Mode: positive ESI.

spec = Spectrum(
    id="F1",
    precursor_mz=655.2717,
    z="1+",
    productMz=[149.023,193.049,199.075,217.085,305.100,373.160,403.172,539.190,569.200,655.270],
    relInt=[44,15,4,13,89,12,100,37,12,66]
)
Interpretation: Likely formula C33H44O12 ([M+Na]+, ion C33H44NaO12+). (p = 0.84). Eluted at 18.1 min.
Peak formulas, by exact mass: 655.270 precursor | 403.172 C20H28NaO7+ | 305.100 C14H18NaO6+ | 217.085 C13H13O3+ | 199.075 C13H11O2+ | 193.049 C10H9O4+ | 149.023 C8H5O3+

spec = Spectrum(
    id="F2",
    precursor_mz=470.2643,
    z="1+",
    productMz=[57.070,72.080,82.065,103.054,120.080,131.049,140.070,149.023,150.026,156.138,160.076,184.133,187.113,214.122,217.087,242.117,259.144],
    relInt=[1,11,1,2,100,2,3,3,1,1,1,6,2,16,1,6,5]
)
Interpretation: Ion formula probably C26H36N3O5+. (p = 0.69). Eluted at 18.1 min.
Peak formulas, by exact mass: 259.144 C15H19N2O2+ | 242.117 C15H16NO2+ | 214.122 C14H16NO+ | 184.133 C10H18NO2+ | 120.080 C8H10N+ | 72.080 C4H10N+

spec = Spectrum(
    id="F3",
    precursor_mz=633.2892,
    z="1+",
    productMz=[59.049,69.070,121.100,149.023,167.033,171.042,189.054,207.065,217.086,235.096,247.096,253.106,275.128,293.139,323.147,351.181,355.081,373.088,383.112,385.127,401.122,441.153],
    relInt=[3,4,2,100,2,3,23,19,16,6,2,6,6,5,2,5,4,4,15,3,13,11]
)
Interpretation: Ion formula probably C33H45O12+. (p = 0.58). Eluted at 18.2 min.
Peak formulas, by exact mass: 441.153 C24H25O8+ | 401.122 C21H21O8+ | 383.112 C21H19O7+ | 293.139 C16H21O5+ | 275.128 C16H19O4+ | 253.106 C13H17O5+ | 235.096 C13H15O4+ | 217.086 C13H13O3+ | 207.065 C11H11O4+ | 189.054 C11H9O3+ | 149.023 C8H5O3+

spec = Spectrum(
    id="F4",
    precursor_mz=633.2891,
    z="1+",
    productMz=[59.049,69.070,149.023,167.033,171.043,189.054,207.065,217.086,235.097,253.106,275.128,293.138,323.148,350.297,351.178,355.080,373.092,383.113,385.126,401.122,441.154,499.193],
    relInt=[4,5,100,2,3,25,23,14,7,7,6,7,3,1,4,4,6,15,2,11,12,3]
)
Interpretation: Ion formula probably C33H45O12+. (p = 0.58). Eluted at 18.2 min.
Peak formulas, by exact mass: 441.154 C24H25O8+ | 401.122 C21H21O8+ | 383.113 C21H19O7+ | 373.092 C19H17O8+ | 355.080 C19H15O7+ | 293.138 C16H21O5+ | 275.128 C16H19O4+ | 253.106 C13H17O5+ | 235.097 C13H15O4+ | 217.086 C13H13O3+ | 207.065 C11H11O4+ | 189.054 C11H9O3+ | 149.023 C8H5O3+ | 69.070 C5H9+

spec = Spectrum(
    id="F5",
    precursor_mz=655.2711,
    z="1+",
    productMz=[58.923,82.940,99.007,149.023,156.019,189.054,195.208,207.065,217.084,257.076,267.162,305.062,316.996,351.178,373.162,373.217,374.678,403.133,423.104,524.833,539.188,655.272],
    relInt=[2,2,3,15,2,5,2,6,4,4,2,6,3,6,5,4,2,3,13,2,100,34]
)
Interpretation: Likely formula C33H44O12 ([M+Na]+, ion C33H44NaO12+). (p = 0.88). Eluted at 18.3 min.
Peak formulas, by exact mass: 655.272 precursor | 539.188 C27H32NaO10+ | 423.104 C21H20NaO8+ | 373.217 C26H29O2+ | 373.162 C19H26NaO6+ | 351.178 C17H28NaO6+ | 305.062 C13H14NaO7+ | 207.065 C11H11O4+ | 189.054 C11H9O3+ | 149.023 C8H5O3+

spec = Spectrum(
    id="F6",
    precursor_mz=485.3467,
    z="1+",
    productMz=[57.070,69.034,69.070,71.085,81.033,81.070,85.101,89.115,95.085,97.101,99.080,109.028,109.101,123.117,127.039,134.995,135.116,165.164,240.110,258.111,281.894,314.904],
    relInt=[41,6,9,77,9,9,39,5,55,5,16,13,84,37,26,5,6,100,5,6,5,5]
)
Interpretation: Ion formula probably C27H49O7+. Eluted at 19.0 min.
Peak formulas, by exact mass: 165.164 C12H21+ | 135.116 C10H15+ | 127.039 C6H7O3+ | 123.117 C9H15+ | 109.101 C8H13+ | 109.028 C6H5O2+ | 99.080 C6H11O+ | 97.101 C7H13+ | 95.085 C7H11+ | 85.101 C6H13+ | 81.070 C6H9+ | 81.033 C5H5O+ | 71.085 C5H11+ | 69.070 C5H9+ | 69.034 C4H5O+ | 57.070 C4H9+

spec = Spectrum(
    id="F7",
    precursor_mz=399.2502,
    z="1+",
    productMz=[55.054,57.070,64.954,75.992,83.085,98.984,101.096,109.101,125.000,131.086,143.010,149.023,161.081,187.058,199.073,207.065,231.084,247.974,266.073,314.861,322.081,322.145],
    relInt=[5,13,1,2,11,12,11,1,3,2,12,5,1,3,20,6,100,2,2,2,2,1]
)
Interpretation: [M+H]+ of C18H39O7P, probably Tri(butoxyethyl)phosphate, CCCCOCCOP(=O)(OCCOCCCC)OCCOCCCC. Some main peaks are unassigned, so the spectrum may be mixed. Eluted at 19.0 min.

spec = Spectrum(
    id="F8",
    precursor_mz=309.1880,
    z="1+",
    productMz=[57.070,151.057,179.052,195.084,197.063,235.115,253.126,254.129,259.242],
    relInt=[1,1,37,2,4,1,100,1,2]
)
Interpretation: Ion formula probably C18H29O2S+. (p = 0.68). Eluted at 19.2 min.
Peak formulas, by exact mass: 253.126 C14H21O2S+ | 179.052 C10H11OS+

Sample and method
Source given for the study: environmental samples
MS platform: Q Exactive
Preparation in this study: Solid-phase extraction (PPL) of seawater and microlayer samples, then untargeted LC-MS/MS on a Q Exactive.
Material: filter
Setting: seaspray mesocosm
Extract: solid-phase extraction (PPL)
Dataset: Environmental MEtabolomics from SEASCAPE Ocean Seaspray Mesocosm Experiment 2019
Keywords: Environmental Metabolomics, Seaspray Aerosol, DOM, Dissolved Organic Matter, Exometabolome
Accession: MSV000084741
